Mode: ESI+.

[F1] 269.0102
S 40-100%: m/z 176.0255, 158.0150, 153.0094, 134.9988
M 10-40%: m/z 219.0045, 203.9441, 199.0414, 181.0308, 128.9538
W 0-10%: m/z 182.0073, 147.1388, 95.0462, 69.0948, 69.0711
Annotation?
Reads as metal adduct ion. Retention 22.4 min. CE 35.

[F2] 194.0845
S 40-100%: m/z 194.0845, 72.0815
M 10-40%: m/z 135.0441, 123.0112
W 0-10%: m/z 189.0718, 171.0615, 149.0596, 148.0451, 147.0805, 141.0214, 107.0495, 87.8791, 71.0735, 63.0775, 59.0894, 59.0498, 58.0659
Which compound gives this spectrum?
Best ion formula, uncertain: C7H16NO3S+. Retention 22.4 min. CE 35.
Peak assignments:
m/z 194.0845 C7H16NO3S+ precursor
m/z 123.0112 C3H7O3S+ (loss of C4H9N)
m/z 72.0815 C4H10N+
m/z 59.0498 C3H7O+
m/z 58.0659 C3H8N+

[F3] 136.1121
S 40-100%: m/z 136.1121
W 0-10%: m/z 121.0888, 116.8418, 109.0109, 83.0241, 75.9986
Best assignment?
Ion formula C9H14N+; adduct and structure open. Retention 22.4 min. CE 35.

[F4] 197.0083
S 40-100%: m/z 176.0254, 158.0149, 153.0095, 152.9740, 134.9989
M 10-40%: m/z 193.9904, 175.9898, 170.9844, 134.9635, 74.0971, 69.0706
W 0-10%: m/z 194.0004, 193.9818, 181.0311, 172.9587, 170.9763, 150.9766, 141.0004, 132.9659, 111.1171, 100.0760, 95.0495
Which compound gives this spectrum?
Reads as inorganic or metal-containing ion. This scan alone may not settle the call. Retention 22.4 min. CE 35.

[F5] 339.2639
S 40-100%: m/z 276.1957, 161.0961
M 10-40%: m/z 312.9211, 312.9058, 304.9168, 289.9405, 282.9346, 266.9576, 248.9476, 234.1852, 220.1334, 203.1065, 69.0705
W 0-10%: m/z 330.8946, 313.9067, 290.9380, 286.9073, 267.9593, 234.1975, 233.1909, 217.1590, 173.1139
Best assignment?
Candidate ion formulas, none certain: C19H35N2O3+ 0.37. Low-mass fragments fit 161.0961 C11H13O+, 69.0705 C5H9+. Retention 22.4 min. CE 35.

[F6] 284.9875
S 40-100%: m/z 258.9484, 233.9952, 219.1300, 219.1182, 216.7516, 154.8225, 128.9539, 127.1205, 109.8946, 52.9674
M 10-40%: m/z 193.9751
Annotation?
Reads as inorganic or metal-containing ion. Retention 22.4 min. CE 35.

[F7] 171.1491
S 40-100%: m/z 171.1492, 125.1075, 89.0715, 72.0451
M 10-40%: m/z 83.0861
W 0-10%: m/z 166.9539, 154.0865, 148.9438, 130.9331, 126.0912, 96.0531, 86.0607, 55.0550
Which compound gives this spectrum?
Likely formula C9H18N2O ([M+H]+, ion C9H19N2O+). This scan alone may not settle the call. Retention 22.5 min. CE 35.
Peak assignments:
m/z 171.1492 C9H19N2O+ precursor
m/z 125.1075 C7H13N2+ (loss of C2H6O)
m/z 89.0715 C3H9N2O+ (loss of C6H10)
m/z 86.0607 C4H8NO+ (loss of C5H11N)
m/z 83.0861 C6H11+ (loss of C3H8N2O)
m/z 72.0451 C3H6NO+ (loss of C6H13N)
m/z 55.0550 C4H7+
Chance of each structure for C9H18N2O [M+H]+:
3-Cyclohexyl-1,1-dimethylurea, CN(C)C(=O)NC1CCCCC1 0.14
none of these 0.86

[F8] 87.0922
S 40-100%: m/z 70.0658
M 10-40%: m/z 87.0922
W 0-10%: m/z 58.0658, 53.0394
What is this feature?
Likely formula C4H10N2 ([M+H]+, ion C4H11N2+). Retention 22.5 min. CE 35.
Peak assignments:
m/z 87.0922 C4H11N2+ precursor
m/z 70.0658 C4H8N+ (loss of NH3)
Chance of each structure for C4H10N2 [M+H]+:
2-methylprop-1-ene-1,1-diamine, CC(C)=C(N)N 0.11
1-imino-2-methylpropan-2-amine, CC(C)(N)C=N 0.04
but-3-ene-1,1-diamine, C=CCC(N)N 0.04
2-(methylideneamino)propan-2-amine, C=NC(C)(C)N 0.04
pyrrolidin-3-amine, NC1CCNC1 0.03
none of these 0.74

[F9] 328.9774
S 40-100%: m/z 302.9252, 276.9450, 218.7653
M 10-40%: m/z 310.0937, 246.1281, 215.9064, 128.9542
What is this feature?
Reads as inorganic or metal-containing ion. Retention 22.5 min. CE 35.

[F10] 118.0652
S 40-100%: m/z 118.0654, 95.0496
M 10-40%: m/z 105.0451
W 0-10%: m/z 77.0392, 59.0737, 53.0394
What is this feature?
Best ion formula, uncertain: C8H8N+. Retention 22.5 min. CE 35.

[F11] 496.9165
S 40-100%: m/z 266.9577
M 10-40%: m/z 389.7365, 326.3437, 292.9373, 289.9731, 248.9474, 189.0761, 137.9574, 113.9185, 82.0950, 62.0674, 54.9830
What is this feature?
Reads as inorganic or metal-containing ion. Retention 22.5 min. CE 35.

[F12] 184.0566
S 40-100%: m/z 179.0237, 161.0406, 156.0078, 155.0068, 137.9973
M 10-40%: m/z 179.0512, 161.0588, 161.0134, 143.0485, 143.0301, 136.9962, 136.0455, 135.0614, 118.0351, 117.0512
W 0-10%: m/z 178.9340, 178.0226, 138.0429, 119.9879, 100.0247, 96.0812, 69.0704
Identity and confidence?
No confident match or formula. The spectrum may be mixed. Retention 22.5 min. CE 35.

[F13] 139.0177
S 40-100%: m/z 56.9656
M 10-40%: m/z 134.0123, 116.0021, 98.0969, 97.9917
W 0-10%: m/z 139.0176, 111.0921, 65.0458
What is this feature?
Reads as calcium adduct ion (CaC4H7N2O+). Retention 22.5 min. CE 35.

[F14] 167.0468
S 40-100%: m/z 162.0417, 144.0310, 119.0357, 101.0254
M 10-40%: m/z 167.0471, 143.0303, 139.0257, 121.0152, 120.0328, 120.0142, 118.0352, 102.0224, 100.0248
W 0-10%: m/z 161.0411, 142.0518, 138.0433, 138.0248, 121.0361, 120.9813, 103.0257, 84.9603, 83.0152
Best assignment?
Not annotated. The spectrum may be mixed. Retention 22.5 min. CE 35.

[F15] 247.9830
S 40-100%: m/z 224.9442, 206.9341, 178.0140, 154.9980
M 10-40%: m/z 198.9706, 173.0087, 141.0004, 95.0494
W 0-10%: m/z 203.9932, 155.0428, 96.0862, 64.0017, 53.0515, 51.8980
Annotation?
Low-mass fragments fit 173.0087 C6H5O6+. Retention 22.6 min. CE 35.

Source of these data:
Instrument: Q Exactive
Preparation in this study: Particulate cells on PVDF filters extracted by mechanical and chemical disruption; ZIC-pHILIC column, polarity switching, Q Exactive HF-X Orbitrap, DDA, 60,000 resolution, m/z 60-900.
Sample: dose: 90 nM; time: 12 hours; method: HILIC positive mode DDA; latitude and longitude as deposited: 48.15 N, 123.01 W; treatment: 13C7,15N-labelled homarine; setting: Puget Sound seawater, 8 m depth, summer; material: marine particulate matter on filter
Data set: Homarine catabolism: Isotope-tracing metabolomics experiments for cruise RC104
